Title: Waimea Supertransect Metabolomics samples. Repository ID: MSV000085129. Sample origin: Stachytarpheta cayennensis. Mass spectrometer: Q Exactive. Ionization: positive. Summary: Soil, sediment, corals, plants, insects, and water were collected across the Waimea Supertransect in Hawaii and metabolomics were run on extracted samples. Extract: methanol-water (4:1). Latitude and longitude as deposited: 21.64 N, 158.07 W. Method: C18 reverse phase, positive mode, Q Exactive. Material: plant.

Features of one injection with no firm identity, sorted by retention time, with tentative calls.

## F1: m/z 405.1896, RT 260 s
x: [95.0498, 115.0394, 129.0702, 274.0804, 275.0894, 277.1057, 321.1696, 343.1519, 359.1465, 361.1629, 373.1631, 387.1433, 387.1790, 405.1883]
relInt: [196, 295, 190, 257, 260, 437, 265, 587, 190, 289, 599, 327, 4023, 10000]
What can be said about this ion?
Mass differences fit H2O to 387.1790, CH4O to 373.1631. By mass alone: 115.0394 C5H7O3+. Formula candidates: C20H30NaO7+ (91% of fragment height).

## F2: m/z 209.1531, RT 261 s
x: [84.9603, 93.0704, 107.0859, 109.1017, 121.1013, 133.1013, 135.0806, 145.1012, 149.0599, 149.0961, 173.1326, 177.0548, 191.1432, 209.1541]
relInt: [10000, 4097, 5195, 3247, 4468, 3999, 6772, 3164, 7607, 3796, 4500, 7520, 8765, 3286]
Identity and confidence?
Mass differences fit H2O to 191.1432, 2 H2O to 173.1326. Likely formula C13H20O2 ([M+H]+, ion C13H21O2+).

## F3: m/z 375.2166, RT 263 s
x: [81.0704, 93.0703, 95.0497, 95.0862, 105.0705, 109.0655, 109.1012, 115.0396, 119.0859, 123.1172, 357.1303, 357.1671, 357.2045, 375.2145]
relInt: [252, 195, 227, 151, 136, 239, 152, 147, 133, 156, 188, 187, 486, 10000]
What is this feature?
By mass alone: 109.0655 C7H9O+, 95.0497 C6H7O+, 81.0704 C6H9+.

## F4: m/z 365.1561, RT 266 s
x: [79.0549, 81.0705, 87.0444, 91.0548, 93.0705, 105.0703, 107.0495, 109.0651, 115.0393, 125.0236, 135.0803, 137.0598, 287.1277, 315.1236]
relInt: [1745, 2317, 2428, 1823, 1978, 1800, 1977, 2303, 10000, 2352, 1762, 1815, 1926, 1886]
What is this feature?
Best ion formula, uncertain: C17H26NaO7+. This ion alone may not settle the call.

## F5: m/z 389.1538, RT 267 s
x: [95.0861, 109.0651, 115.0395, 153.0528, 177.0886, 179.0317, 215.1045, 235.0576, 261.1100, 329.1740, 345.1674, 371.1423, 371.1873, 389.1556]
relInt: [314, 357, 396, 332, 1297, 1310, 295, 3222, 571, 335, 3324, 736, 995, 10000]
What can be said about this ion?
By mass alone: 115.0395 C5H7O3+, 109.0651 C7H9O+, 95.0861 C7H11+.

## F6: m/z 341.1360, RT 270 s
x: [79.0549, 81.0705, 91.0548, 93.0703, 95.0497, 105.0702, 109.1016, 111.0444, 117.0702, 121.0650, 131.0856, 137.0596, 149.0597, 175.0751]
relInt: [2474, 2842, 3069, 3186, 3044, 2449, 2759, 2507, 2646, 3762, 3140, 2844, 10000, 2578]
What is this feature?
Best ion formula, uncertain: C18H22NaO5+. The call may need more than this one scan.

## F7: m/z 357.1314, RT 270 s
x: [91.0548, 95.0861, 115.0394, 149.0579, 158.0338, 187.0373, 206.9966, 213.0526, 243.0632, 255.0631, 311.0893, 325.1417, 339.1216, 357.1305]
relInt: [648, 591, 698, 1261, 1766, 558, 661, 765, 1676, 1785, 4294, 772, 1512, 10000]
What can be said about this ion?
Mass differences fit H2O to 339.1216, C2H6O to 311.0893. By mass alone: 115.0394 C5H7O3+, 95.0861 C7H11+, 91.0548 C7H7+. Possible markers: 91.0548 (benzyl or tropylium). Formula candidates: C18H22NaO6+ (92% of fragment height).

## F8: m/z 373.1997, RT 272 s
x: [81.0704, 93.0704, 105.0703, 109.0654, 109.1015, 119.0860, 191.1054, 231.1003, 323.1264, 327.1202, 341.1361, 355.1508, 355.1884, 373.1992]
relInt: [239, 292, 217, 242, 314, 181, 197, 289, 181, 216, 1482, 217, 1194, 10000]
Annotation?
By mass alone: 109.1015 C8H13+, 109.0654 C7H9O+, 93.0704 C7H9+.

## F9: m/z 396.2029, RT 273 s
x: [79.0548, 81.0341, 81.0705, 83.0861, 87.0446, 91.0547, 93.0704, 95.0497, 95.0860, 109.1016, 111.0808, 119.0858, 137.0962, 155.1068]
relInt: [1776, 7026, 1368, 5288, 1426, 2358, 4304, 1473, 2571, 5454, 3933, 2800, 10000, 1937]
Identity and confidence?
Likely formula C20H26O7 ([M+NH4]+, ion C20H30NO7+). This scan alone may not settle the call.

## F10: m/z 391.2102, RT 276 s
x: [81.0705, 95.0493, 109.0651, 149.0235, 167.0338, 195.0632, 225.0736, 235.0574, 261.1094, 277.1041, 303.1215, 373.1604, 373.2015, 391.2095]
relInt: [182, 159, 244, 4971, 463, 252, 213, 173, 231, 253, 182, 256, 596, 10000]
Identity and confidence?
Mass differences fit H2O to 373.2015. Formula candidates: C22H31O6+ (70% of fragment height). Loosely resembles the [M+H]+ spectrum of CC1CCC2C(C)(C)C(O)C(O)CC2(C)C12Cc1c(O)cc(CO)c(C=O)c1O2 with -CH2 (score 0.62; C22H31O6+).

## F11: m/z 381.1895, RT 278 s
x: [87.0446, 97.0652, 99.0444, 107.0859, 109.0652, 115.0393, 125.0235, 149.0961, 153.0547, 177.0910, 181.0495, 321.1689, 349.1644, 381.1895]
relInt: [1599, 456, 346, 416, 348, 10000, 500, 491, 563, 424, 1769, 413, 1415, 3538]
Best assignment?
Mass differences fit CH4O to 349.1644. Best ion formula, uncertain: C20H29O7+. This scan alone may not settle the call.

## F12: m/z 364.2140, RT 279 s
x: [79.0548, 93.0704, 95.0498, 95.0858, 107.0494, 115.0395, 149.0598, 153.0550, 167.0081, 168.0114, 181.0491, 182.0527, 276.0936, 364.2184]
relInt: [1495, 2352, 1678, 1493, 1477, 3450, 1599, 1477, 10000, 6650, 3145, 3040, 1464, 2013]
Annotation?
By mass alone: 115.0395 C5H7O3+, 95.0498 C6H7O+, 93.0704 C7H9+.

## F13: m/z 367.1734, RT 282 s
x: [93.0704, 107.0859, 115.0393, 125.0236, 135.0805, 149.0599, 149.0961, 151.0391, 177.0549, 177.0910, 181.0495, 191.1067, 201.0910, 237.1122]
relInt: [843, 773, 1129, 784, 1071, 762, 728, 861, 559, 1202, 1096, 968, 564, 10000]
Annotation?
Best ion formula, uncertain: C19H27O7+.

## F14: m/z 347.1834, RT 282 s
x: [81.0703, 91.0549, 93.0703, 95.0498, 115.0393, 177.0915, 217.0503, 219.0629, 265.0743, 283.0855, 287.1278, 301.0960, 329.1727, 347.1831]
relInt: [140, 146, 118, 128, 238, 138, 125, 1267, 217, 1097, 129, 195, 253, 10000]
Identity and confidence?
Mass differences fit H2O to 329.1727. Likely formula C18H28O5 ([M+Na]+, ion C18H28NaO5+).

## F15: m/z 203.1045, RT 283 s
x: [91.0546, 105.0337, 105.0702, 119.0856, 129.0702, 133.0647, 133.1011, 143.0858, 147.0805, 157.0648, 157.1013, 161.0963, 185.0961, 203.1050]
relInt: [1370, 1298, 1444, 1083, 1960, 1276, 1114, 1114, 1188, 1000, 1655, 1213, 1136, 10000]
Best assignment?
[M+Na]+ of C11H16O2, probably Dihydroactinidiolide, CC1(C)CCCC2(C)OC(=O)C=C12. This ion alone may not settle the call.
